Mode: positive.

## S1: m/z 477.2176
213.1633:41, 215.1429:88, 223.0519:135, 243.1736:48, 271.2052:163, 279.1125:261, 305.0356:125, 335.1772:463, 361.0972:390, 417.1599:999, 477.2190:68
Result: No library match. Formula candidates: C31H29N2O3+, score 0.28. Observed at 278 s.

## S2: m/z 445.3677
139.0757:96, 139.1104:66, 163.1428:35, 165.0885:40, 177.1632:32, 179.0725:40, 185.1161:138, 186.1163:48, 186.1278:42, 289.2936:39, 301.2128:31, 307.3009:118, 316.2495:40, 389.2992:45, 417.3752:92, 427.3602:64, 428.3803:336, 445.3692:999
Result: Ion formula C29H49O3+; adduct and structure open. A better scan would help confirm this. Observed at 338 s.

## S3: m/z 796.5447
184.0725:65, 613.4792:86, 737.4764:122 [C39H71NaO9P+ (C3H9N lost)], 778.5415:211, 796.5461:999 [C42H80NNaO9P+ precursor]
Result: Tentative composition C42H80NNaO9P+. Another ion of the same compound would help confirm this. Observed at 267 s.

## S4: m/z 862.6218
264.2689:265 [C18H34N+], 502.4993:133 [C34H64NO+], 520.5084:909 [C34H66NO2+], 538.5209:180 [C34H68NO3+], 682.5624:48 [C40H76NO7+], 844.6154:999 [C46H86NO12+ (H2O lost)], 862.6245:932 [C46H88NO13+ precursor]
Result: A weak lead: Hex2Cer 34:1;O2, C46H87NO13, [M+H]+. Observed at 352 s.

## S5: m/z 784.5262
184.0746:165, 219.1749:999 [C15H23O+], 643.4787:40, 766.5424:61
Result: [M+H]+ of C48H69N3O6; best candidate, uncertain: Irganox 3114, CC(C)(C)c1cc(Cn2c(=O)n(Cc3cc(C(C)(C)C)c(O)c(C(C)(C)C)c3)c(=O)n(Cc3cc(C(C)(C)C)c(O)c(C(C)(C)C)c3)c2=O)cc(C(C)(C)C)c1O. Likely class: Benzene and substituted derivatives. Observed at 341 s.
Possible structures for C48H69N3O6 [M+H]+ (probability): Irganox 3114, CC(C)(C)c1cc(Cn2c(=O)n(Cc3cc(C(C)(C)C)c(O)c(C(C)(C)C)c3)c(=O)n(Cc3cc(C(C)(C)C)c(O)c(C(C)(C)C)c3)c2=O)cc(C(C)(C)C)c1O 0.58; CC(C)(C)c1cc(Cn2c(=O)n(Cc3cc(C(C)(C)C)c(O)c(C(C)(C)C)c3)c(=O)n(Cc3ccc(C(C)(C)C)c(O)c3C(C)(C)C)c2=O)cc(C(C)(C)C)c1O 0.03; none of these 0.39

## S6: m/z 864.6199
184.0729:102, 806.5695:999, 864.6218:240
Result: Tentative composition C46H88NO13+. The selected precursor is its M+2 isotope peak. Observed at 357 s.

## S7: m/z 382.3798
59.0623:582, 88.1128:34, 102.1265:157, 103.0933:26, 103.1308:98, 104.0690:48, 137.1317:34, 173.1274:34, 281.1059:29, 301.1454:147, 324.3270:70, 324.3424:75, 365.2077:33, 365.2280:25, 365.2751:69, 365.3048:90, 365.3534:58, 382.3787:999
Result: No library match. No formula scored well. Fragments with one fitting formula: 137.1317 C10H17+, 88.1128 C5H14N+. Observed at 265 s.

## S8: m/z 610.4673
165.0910:265 [C10H13O2+], 431.3877:999 [C29H51O2+], 593.4391:98 [C35H61O7+ (NH3 lost)], 610.4683:617 [C35H64NO7+ precursor]
Result: Tentatively Cc1c(C)c2c(c(C)c1OC1OC(CO)C(O)C(O)C1O)CCC(C)(CCCC(C)CCCC(C)CCCC(C)C)O2 or a related isomer (C35H60O7, [M+NH4]+). Likely class: Prenol lipids. Observed at 299 s.
Possible structures for C35H60O7 [M+NH4]+ (probability): Cc1c(C)c2c(c(C)c1OC1OC(CO)C(O)C(O)C1O)CCC(C)(CCCC(C)CCCC(C)CCCC(C)C)O2 0.68; Cc1c(C)c2c(c(C)c1OC1OC(C(O)CO)C(O)C1O)CCC(C)(CCCC(C)CCCC(C)CCCC(C)C)O2 0.05; none of these 0.27

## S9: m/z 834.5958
184.0735:31, 236.2382:107 [C16H30N+], 264.2678:60 [C18H34N+], 474.4643:73 [C32H60NO+], 492.4755:619 [C32H62NO2+], 510.4887:107 [C32H64NO3+], 654.5166:41 [C34H72NO10+], 816.5789:688 [C44H82NO12+ (H2O lost)], 834.5927:999 [C44H84NO13+ precursor]
Result: A weak lead: Hex2Cer 32:1;O2, C44H83NO13, [M+H]+. Observed at 312 s.

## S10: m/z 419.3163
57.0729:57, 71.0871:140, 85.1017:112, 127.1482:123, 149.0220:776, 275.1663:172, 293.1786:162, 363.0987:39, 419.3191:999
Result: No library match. No formula scored well. Fragments with one fitting formula: 127.1482 C9H19+, 85.1017 C6H13+. Observed at 277 s.

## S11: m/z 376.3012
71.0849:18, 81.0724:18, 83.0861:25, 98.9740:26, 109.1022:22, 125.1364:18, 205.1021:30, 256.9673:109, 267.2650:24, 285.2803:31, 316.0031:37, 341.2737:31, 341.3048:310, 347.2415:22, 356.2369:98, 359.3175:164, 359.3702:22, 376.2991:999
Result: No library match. No formula scored well. Fragments with one fitting formula: 83.0861 C6H11+, 71.0849 C5H11+. Observed at 270 s.

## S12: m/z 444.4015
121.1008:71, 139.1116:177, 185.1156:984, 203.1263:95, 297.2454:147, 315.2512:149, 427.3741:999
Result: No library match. No formula scored well. Neutral losses: NH3 to 427.3741. Fragments with one fitting formula: 121.1008 C9H13+. Observed at 338 s.

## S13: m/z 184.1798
59.0615:48, 59.0697:59, 82.9995:350, 84.0824:184, 100.0589:56, 101.0070:56, 101.1073:999 [C5H13N2+ (C5H9N lost)], 124.0213:156, 124.0340:47, 124.0918:47, 125.1110:169, 126.0918:47, 143.0563:81, 167.1103:54, 184.1799:932 [C10H22N3+ precursor]
Result: Tentative composition C10H22N3+. Another ion of the same compound would help confirm this. Observed at 330 s.

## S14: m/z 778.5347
146.9815:11 [C2H5NaO4P+], 184.0723:10, 573.4896:24 [C37H65O4+], 595.4683:112, 719.4615:132 [C39H69NaO8P+ (C3H9N lost)], 778.5364:999 [C42H78NNaO8P+ precursor]
Result: Tentative composition C42H78NNaO8P+. Observed at 349 s.

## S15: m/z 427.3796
59.0628:67, 69.0694:93 [C5H9+], 121.1011:93 [C9H13+], 139.1105:136, 165.0882:96, 185.1171:999 [C10H17O3+], 203.1392:107, 297.2346:86, 297.2513:64, 315.2479:199, 410.4095:319
Result: Likely formula C26H50O4 ([M+H]+, ion C26H51O4+). Likely class: Fatty Acyls. A better scan would help confirm this. Observed at 333 s.
Possible structures for C26H50O4 [M+H]+ (probability): bis (2ethylhexyl) sebacate, CCCCC(CC)COC(=O)CCCCCCCCC(=O)OCC(CC)CCCC 0.06; Dioctyl sebacate, CCCCCCCCOC(=O)CCCCCCCCC(=O)OCCCCCCCC 0.05; none of these 0.89

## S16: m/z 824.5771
184.0725:211, 806.5671:999 [C44H82NNaO8P+ (H2O lost)], 824.5798:905 [C44H84NNaO9P+ precursor]
Result: A weak lead: PC 36:2;O, C44H84NO9P, [M+Na]+. Another ion of the same compound would help confirm this. Observed at 279 s.

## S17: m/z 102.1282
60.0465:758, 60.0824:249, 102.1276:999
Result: Tentative composition C6H16N+. Observed at 300 s.

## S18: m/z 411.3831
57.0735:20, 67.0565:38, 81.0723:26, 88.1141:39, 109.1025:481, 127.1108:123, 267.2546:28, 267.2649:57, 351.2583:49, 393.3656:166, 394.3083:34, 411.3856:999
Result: Ion formula C26H51O3+; adduct and structure open. Another ion of the same compound would help confirm this. Observed at 275 s.

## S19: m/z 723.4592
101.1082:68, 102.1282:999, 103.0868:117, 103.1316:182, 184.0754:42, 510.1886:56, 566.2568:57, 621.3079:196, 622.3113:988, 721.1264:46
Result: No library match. No formula scored well. Fragments with one fitting formula: 103.0868 C4H11N2O+, 102.1282 C6H16N+, 101.1082 C5H13N2+. Observed at 290 s.

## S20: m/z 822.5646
184.0725:214 [C5H15NO4P+], 804.5541:999 [C46H79NO8P+ (H2O lost)], 822.5643:944 [C46H81NO9P+ precursor]
Result: Likely the lipid PC 38:6;O (C46H80NO9P, [M+H]+). Observed at 267 s.

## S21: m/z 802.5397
219.1736:675 [C15H23O+], 220.1770:327, 619.4613:44, 743.4568:50, 785.5290:171 [C44H77NNaO7P+•], 802.5509:999
Result: Likely formula C44H78NO8P ([M+Na]+, ion C44H78NNaO8P+). Likely class: Glycerophospholipids. Observed at 335 s.

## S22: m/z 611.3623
387.1146:152 [C24H20O3P+], 443.1770:196 [C28H28O3P+], 499.2418:676 [C32H36O3P+], 555.3003:496 [C36H44O3P+ (C4H8 lost)], 611.3663:999 [C40H52O3P+ precursor]
Result: Tentative composition C40H52O3P+. Observed at 358 s.
Possible structures for C40H51O3P [M+H]+ (probability): CC(C)(C)c1ccc(OP(Oc2ccc(-c3ccccc3)cc2)Oc2ccc(C(C)(C)C)cc2C(C)(C)C)c(C(C)(C)C)c1 (in silico) 0.10; none of these 0.90

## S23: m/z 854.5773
71.0619:20, 184.0732:109 [C5H15NO4P+], 577.5182:139 [C37H69O4+], 836.6157:23, 837.5465:20 [C43H82O13P+ (NH3 lost)], 854.5735:999 [C43H85NO13P+ precursor]
Result: Tentative composition C43H85NO13P+. Observed at 340 s.

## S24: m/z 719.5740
184.0730:284 [C5H15NO4P+], 301.1446:28 [C18H21O4+], 441.2991:94 [C21H46O7P+], 447.3312:13, 465.3481:199, 701.5662:53, 719.5696:999 [C39H80N2O7P+ precursor]
Result: Likely formula C39H79N2O7P ([M+H]+, ion C39H80N2O7P+). Observed at 295 s.

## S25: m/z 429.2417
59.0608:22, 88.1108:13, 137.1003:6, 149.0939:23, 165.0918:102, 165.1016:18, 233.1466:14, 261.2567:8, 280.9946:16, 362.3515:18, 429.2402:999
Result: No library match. No formula scored well. Fragments with one fitting formula: 165.0918 C10H13O2+, 59.0608 C2H7N2+. Observed at 303 s.

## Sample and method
Method: QTOF positive mode
Run type: pooled QC
Project: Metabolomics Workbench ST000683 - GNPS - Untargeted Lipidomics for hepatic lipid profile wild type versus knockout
